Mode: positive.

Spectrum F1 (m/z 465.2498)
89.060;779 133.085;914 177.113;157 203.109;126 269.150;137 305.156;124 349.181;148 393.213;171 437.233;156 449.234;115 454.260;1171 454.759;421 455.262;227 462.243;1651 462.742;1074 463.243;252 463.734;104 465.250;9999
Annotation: Fragments with one fitting formula: 89.060 C4H9O2+. Possible markers: 89.060 (polyethylene glycol unit). RT = 182 s

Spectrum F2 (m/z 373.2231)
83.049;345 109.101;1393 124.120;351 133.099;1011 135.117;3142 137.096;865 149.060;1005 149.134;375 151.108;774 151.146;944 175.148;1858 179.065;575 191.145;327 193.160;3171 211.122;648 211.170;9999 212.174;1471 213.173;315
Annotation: Ion C19H33O7+, likely [M+H]+ of C19H32O7; structure open. This scan alone may not settle the call. RT = 178 s.
Assigned peaks: 109.101: C8H13+; 135.117: C10H15+; 137.096: C9H13O+; 149.060: C9H9O2+; 175.148: C13H19+ (loss of C6H14O7); 211.170: C13H23O2+ (loss of C6H10O5)

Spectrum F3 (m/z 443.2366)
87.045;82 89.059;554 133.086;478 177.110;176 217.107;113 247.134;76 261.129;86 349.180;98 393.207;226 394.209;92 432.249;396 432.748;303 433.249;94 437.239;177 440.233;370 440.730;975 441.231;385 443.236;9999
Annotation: Fragments with one fitting formula: 133.086 C6H13O3+, 89.059 C4H9O2+. Possible markers: 133.086 (polyethylene glycol unit), 89.059 (polyethylene glycol unit). RT = 180 s

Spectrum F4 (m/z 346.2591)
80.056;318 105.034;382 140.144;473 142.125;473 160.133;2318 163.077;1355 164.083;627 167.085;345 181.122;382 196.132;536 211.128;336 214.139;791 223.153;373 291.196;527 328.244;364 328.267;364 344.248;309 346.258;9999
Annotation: Best ion formula, uncertain: C18H36NO5+. RT = 205 s

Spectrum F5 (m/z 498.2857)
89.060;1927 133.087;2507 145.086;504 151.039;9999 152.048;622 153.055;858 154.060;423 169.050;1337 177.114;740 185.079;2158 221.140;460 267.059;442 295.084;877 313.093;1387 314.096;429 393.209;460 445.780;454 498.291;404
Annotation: Best ion formula, uncertain: C22H45NO9P+. This spectrum alone may not be enough to confirm it. RT = 190 s.
Assigned peaks: 89.060: C4H9O2+; 133.087: C6H13O3+; 145.086: C7H13O3+; 151.039: C8H7O3+; 152.048: C4H11NO3P+; 153.055: C8H9O3+; 169.050: C8H9O4+

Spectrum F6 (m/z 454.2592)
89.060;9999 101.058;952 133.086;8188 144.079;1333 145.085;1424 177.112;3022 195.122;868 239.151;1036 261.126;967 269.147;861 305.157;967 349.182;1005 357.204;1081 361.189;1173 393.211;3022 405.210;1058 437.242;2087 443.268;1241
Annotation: Fragments with one fitting formula: 133.086 C6H13O3+, 89.060 C4H9O2+. Possible markers: 133.086 (polyethylene glycol unit), 89.060 (polyethylene glycol unit). RT = 183 s

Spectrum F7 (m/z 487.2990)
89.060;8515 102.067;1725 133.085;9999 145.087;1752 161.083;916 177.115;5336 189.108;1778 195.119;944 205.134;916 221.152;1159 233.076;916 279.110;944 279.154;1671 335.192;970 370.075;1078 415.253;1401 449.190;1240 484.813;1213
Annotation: Fragments with one fitting formula: 89.060 C4H9O2+. Possible markers: 89.060 (polyethylene glycol unit). RT = 190 s

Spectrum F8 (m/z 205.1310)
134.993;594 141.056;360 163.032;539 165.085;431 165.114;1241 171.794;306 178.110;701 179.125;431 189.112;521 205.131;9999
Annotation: Best ion formula, uncertain: C10H18N2NaO+. This scan alone may not settle the call. RT = 185 s

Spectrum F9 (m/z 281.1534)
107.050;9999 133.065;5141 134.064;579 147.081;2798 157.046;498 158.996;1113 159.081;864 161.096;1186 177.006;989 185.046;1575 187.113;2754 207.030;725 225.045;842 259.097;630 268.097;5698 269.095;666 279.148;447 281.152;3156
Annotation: Best ion formula, uncertain: C19H21O2+. RT = 181 s.
Ranked candidates: 4-[7-(4-hydroxyphenyl)hepta-1,6-dienyl]phenol, Oc1ccc(C=CCCCC=Cc2ccc(O)cc2)cc1 as [M+H]+ 19%; 1,7-bis(4-hydroxyphenyl)-(6E)-6-hepten-3-ol, Oc1ccc(C=CCCC(O)CCc2ccc(O)cc2)cc1 as [M+H-H2O]+ 11%; none of these 70%
Assigned peaks: 107.050: C7H7O+ (loss of C12H14O); 133.065: C9H9O+ (loss of C10H12O); 147.081: C10H11O+ (loss of C9H10O); 161.096: C11H13O+ (loss of C8H8O); 187.113: C13H15O+ (loss of C6H6O)

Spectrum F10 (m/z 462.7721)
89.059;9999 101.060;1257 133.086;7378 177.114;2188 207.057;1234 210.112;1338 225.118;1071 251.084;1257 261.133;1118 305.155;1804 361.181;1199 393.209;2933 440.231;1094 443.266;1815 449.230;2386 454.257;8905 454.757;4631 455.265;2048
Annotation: Fragments with one fitting formula: 101.060 C5H9O2+, 89.059 C4H9O2+. Possible markers: 89.059 (polyethylene glycol unit). RT = 183 s

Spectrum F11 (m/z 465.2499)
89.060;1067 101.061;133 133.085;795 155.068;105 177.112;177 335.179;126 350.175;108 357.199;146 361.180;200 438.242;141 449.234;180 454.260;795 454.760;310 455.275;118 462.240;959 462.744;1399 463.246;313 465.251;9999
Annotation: Fragments with one fitting formula: 89.060 C4H9O2+. Possible markers: 89.060 (polyethylene glycol unit). RT = 184 s

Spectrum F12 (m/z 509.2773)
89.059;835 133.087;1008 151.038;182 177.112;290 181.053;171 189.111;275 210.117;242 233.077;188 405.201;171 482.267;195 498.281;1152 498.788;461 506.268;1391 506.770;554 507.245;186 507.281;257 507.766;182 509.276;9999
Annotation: Neutral losses: HCN to 482.267. Fragments with one fitting formula: 89.059 C4H9O2+. Possible markers: 89.059 (polyethylene glycol unit). RT = 190 s

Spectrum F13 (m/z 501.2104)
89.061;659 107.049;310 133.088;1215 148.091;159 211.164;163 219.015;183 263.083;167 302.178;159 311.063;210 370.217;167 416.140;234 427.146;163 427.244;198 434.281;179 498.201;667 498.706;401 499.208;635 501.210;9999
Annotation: Best ion formula, uncertain: C25H34NaO9+. This scan alone may not settle the call. RT = 182 s

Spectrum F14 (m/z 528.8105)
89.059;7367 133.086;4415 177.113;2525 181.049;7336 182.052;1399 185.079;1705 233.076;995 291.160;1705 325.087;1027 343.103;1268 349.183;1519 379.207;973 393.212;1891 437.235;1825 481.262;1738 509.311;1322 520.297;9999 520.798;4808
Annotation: Fragments with one fitting formula: 133.086 C6H13O3+, 89.059 C4H9O2+. Possible markers: 133.086 (polyethylene glycol unit), 89.059 (polyethylene glycol unit). RT = 191 s

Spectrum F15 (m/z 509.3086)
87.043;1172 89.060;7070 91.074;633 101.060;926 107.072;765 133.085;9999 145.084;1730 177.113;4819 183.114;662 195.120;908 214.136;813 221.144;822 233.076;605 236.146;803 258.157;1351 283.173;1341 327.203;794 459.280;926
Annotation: Best ion formula, uncertain: C26H46NaO8+. This scan alone may not settle the call. RT = 191 s.
Assigned peaks: 87.043: C4H7O2+; 89.060: C4H9O2+; 101.060: C5H9O2+; 133.085: C6H13O3+; 283.173: C12H27O7+

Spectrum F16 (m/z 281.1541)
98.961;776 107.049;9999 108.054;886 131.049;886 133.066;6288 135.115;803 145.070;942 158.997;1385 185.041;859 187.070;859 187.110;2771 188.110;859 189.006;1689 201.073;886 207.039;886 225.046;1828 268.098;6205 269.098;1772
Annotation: The ion is C19H21O2+. Much of the strong signal is not assigned to this ion. RT = 182 s

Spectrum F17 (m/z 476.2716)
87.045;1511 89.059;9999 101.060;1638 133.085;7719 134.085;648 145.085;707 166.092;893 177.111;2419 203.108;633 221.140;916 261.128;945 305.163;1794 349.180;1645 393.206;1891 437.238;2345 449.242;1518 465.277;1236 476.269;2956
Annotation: Fragments with one fitting formula: 101.060 C5H9O2+, 89.059 C4H9O2+. Possible markers: 89.059 (polyethylene glycol unit). RT = 186 s

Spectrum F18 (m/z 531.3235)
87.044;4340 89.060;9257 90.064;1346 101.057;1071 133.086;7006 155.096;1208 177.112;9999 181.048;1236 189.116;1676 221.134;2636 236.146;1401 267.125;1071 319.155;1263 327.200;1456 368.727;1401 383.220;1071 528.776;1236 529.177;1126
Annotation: Fragments with one fitting formula: 133.086 C6H13O3+, 89.060 C4H9O2+, 87.044 C4H7O2+. Possible markers: 133.086 (polyethylene glycol unit), 89.060 (polyethylene glycol unit). RT = 194 s

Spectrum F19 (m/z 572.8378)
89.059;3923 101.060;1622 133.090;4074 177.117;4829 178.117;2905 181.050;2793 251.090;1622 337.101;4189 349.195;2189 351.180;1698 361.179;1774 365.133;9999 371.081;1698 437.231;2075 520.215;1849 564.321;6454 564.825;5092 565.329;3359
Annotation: Fragments with one fitting formula: 101.060 C5H9O2+, 89.059 C4H9O2+. Possible markers: 89.059 (polyethylene glycol unit). RT = 196 s

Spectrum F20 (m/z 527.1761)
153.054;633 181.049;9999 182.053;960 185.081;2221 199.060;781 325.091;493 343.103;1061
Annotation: [M+H]+ of C24H30O13; a weak lead is COc1cc(C(=O)OCC2OC(Oc3cc(OC)c(OC)c(OC)c3)C(O)C(O)C2O)cc(OC)c1O or something close to it. Likely class: Tannins. RT = 187 s.
Ranked candidates for C24H30O13 [M+H]+: COc1cc(C(=O)OCC2OC(Oc3cc(OC)c(OC)c(OC)c3)C(O)C(O)C2O)cc(OC)c1O 12%; COc1cc(OC)c(OC2OC(COC(=O)c3cc(OC)c(O)c(OC)c3)C(O)C(O)C2O)c(OC)c1 (in silico) 4%; none of these 84%
Assigned peaks: 153.054: C8H9O3+; 181.049: C9H9O4+; 185.081: C9H13O4+; 199.060: C9H11O5+; 325.091: C15H17O8+; 343.103: C15H19O9+ (loss of C9H12O4)

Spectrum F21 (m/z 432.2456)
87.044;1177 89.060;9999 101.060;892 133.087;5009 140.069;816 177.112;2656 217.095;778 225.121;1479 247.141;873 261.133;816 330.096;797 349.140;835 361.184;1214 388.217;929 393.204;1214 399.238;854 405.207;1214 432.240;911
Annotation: Fragments with one fitting formula: 89.060 C4H9O2+, 87.044 C4H7O2+. Possible markers: 89.060 (polyethylene glycol unit). RT = 181 s

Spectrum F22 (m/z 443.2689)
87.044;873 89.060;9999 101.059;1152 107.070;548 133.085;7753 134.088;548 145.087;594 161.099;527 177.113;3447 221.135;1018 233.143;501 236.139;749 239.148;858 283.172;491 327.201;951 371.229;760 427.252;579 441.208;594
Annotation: Fragments with one fitting formula: 107.070 C4H11O3+, 89.060 C4H9O2+, 87.044 C4H7O2+. Possible markers: 89.060 (polyethylene glycol unit). RT = 183 s

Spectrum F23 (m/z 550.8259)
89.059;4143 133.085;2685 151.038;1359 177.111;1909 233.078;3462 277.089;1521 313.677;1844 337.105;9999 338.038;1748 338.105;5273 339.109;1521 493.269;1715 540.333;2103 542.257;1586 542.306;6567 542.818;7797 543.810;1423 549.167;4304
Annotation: Fragments with one fitting formula: 89.059 C4H9O2+. Possible markers: 89.059 (polyethylene glycol unit). RT = 194 s

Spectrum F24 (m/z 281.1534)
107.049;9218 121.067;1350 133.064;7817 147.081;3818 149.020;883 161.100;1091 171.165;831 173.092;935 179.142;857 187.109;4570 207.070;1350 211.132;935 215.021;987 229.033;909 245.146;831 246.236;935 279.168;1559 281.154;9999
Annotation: The ion is C19H21O2+. RT = 200 s

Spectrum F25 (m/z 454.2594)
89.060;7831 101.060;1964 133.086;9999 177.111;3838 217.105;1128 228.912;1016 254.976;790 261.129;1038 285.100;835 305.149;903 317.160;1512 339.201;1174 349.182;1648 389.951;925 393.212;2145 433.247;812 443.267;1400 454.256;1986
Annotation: Fragments with one fitting formula: 133.086 C6H13O3+, 101.060 C5H9O2+, 89.060 C4H9O2+. Possible markers: 133.086 (polyethylene glycol unit), 89.060 (polyethylene glycol unit). RT = 184 s

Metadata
Organism: Homo sapiens
Acquired on: maXis
Preparation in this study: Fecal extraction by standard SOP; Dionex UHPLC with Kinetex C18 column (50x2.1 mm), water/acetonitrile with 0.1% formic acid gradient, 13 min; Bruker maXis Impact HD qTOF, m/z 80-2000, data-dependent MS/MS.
Sample metadata: material: feces
Project: Danone fermentation study
